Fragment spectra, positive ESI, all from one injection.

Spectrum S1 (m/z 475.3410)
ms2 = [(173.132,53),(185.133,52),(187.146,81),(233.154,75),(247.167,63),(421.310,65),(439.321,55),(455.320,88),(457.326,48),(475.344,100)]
Losses from the precursor: 3 H2O to 421.310. Fragments with one fitting formula: 173.132 C13H17+. RT = 5.9 min

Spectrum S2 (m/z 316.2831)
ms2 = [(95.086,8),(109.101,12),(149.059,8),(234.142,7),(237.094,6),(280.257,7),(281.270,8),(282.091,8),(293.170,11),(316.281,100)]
Tentative composition C18H38NO3+. RT = 5.9 min

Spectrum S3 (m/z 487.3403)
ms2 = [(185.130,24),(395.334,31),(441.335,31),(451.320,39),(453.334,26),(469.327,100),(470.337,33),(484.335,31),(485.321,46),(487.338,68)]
C30H47O5+; most likely C30H46O5 as [M+H]+. No structure assigned. RT = 6.0 min

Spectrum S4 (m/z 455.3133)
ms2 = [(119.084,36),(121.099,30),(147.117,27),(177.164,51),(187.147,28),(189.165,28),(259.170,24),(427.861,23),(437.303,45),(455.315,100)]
Tentative composition C29H43O4+. This scan alone may not settle the call. RT = 6.0 min

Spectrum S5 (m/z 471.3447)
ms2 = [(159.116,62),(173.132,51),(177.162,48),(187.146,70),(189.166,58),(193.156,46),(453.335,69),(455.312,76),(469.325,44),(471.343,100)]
C30H47O4+; most likely C30H46O4 as [M+H]+. No structure assigned. RT = 6.0 min

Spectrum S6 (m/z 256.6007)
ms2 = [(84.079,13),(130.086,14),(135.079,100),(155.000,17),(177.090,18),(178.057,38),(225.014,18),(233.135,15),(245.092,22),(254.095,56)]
Unassigned. RT = 6.1 min

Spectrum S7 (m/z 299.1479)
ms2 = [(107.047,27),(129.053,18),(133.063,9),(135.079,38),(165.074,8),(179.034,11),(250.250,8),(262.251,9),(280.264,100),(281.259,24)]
Tentative composition C15H23O6+. This scan alone may not settle the call. Some main peaks are unassigned, so the spectrum may be mixed. RT = 6.2 min

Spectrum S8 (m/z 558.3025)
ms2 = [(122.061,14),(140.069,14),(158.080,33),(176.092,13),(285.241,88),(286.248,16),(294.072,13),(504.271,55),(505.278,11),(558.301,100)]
Losses from the precursor: 3 H2O to 504.271. RT = 6.2 min

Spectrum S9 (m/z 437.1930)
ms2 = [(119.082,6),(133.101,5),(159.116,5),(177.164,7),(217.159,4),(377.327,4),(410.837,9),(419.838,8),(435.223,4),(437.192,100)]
Fragments with one fitting formula: 159.116 C12H15+, 133.101 C10H13+. RT = 6.3 min

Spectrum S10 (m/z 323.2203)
ms2 = [(123.043,83,"C7H7O2+"),(137.057,9),(277.193,8),(277.216,10,"C18H29O2+ (loss of CH2O2)"),(300.709,8),(305.210,100,"C19H29O3+ (loss of H2O)"),(306.212,21),(313.184,8),(321.249,16),(323.217,32,"precursor")]
C19H31O4+; most likely C19H30O4 as [M+H]+. No structure assigned. RT = 6.4 min.
Candidates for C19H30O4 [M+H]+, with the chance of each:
  1-(3,5-dihydroxyphenyl)-12-hydroxytridecan-2-one, CC(O)CCCCCCCCCC(=O)Cc1cc(O)cc(O)c1 (0.06)
  O=C(O)CCCCCCCCCCCCc1ccc(O)c(O)c1 (in silico) (0.05)
  7-(4-hexyl-3,5-dihydroxyphenyl)heptanoic acid, CCCCCCc1c(O)cc(CCCCCCC(=O)O)cc1O (0.03)
  other (0.86)

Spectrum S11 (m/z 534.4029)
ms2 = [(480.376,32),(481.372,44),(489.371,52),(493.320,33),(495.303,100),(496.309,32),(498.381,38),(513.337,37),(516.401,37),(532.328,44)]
Losses from the precursor: 2 H2O to 498.381. RT = 6.4 min

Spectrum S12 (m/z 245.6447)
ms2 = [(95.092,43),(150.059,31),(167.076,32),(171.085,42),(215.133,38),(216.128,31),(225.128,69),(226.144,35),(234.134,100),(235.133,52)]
Unassigned. RT = 6.5 min

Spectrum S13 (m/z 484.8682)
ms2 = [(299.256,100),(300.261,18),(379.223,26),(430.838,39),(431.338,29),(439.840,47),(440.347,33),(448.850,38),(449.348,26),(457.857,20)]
Losses from the precursor: HCN to 457.857, 3 H2O to 430.838. RT = 6.5 min

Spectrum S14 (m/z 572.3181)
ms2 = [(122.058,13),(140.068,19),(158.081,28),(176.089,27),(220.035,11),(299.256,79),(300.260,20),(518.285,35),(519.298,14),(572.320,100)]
Losses from the precursor: 3 H2O to 518.285. Fragments with one fitting formula: 158.081 C7H12NO3+. RT = 6.6 min

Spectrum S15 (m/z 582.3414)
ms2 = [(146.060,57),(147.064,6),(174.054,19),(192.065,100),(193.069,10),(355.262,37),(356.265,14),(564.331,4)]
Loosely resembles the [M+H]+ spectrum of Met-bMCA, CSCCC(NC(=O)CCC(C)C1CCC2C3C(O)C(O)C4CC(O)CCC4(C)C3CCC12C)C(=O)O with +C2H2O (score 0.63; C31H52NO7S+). RT = 6.7 min

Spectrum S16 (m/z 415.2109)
ms2 = [(91.037,12),(97.023,9),(107.086,9,"C8H11+"),(119.084,100,"C9H11+"),(120.089,24),(135.080,26,"C9H11O+"),(175.149,13),(395.275,30),(396.289,14),(415.211,38,"precursor")]
Tentative composition C24H31O6+. RT = 6.7 min

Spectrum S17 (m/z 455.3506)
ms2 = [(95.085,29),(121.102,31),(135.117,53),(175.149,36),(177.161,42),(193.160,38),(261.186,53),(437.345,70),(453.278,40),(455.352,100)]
Composition C30H47O3+; not identified further. This scan alone may not settle the call. RT = 6.8 min

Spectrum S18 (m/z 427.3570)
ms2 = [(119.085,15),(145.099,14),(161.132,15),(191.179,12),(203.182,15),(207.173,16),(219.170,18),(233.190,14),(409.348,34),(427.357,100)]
Composition C29H47O2+; not identified further. This scan alone may not settle the call. RT = 6.8 min

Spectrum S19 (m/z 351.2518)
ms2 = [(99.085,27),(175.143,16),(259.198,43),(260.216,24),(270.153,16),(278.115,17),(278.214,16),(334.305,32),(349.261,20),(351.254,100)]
Tentative composition C21H35O4+. Some main peaks are unassigned, so the spectrum may be mixed. RT = 6.8 min

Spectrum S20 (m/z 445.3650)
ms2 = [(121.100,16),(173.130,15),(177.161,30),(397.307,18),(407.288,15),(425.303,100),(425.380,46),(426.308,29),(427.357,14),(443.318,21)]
Tentative composition C29H49O3+. Some main peaks are unassigned, so the spectrum may be mixed. RT = 6.8 min

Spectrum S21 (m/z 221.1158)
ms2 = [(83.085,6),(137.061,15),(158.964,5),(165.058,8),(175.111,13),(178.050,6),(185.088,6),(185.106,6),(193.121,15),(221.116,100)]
Composition C13H17O3+; not identified further. RT = 6.9 min

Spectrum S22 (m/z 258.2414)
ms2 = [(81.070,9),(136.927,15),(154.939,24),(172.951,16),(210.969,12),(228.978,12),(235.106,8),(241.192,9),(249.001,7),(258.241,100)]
Tentative composition C15H32NO2+. RT = 6.9 min

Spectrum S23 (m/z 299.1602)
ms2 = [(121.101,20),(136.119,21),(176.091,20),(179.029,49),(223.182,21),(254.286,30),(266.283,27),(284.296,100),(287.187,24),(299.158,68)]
Fragments with one fitting formula: 121.101 C9H13+. RT = 6.9 min

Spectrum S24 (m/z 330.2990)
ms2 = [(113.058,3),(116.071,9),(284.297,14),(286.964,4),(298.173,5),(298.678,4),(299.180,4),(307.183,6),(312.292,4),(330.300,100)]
Tentative composition C19H40NO3+. RT = 6.9 min

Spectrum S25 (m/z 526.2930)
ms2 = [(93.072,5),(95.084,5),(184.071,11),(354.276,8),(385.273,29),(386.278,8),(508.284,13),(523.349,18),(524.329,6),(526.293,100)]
Composition C27H45NO7P+; not identified further. This scan alone may not settle the call. RT = 6.9 min

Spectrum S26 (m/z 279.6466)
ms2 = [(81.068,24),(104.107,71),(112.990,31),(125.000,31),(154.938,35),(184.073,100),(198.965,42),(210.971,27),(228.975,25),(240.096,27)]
No confident match or formula. RT = 7.0 min

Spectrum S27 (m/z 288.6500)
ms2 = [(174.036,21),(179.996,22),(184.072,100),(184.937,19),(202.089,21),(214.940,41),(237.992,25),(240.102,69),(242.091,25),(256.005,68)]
Unassigned. RT = 7.0 min

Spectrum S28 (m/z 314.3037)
ms2 = [(85.101,6,"C6H13+"),(100.074,4),(296.292,100,"C19H38NO+ (loss of H2O)"),(297.298,13),(314.304,70,"precursor")]
Composition C19H40NO2+; not identified further. This scan alone may not settle the call. RT = 7.0 min

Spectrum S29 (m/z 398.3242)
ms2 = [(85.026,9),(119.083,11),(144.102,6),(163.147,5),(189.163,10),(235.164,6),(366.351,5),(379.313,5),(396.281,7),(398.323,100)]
Composition C23H44NO4+; not identified further. This scan alone may not settle the call. RT = 7.1 min

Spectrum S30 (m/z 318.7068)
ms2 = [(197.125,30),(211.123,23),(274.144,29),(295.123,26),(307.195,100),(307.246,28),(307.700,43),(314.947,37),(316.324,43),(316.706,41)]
No confident match or formula. RT = 7.1 min

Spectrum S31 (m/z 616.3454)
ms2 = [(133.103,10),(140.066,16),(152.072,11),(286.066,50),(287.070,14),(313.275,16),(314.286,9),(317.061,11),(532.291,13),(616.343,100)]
Tentative composition C27H55NO12P+. This scan alone may not settle the call. RT = 7.1 min

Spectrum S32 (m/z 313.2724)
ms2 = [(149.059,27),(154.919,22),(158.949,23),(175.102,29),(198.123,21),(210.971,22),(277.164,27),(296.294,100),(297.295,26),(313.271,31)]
Tentative composition C19H37O3+. This scan alone may not settle the call. Some main peaks are unassigned, so the spectrum may be mixed. RT = 7.1 min

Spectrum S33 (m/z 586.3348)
ms2 = [(122.060,11,"C7H8NO+"),(140.071,14,"C7H10NO2+"),(158.079,32),(176.091,21,"C7H14NO4+"),(313.273,83,"C19H37O3+"),(314.276,19),(532.304,48,"C26H47NO8P+ (loss of 3 H2O)"),(533.311,12,"C26H48NO8P+•"),(550.318,12),(586.335,100,"precursor")]
C26H53NO11P+; most likely C26H52NO11P as [M+H]+. No structure assigned. Likely class: Glycerophospholipids. RT = 7.1 min

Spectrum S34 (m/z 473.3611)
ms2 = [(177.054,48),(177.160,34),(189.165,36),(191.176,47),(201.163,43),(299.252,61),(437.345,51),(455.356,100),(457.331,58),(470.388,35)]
Composition C30H49O4+; not identified further. Some main peaks are unassigned, so the spectrum may be mixed. RT = 7.1 min

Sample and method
Source: Mus musculus
Mass spectrometer: maXis
Material: feces
Data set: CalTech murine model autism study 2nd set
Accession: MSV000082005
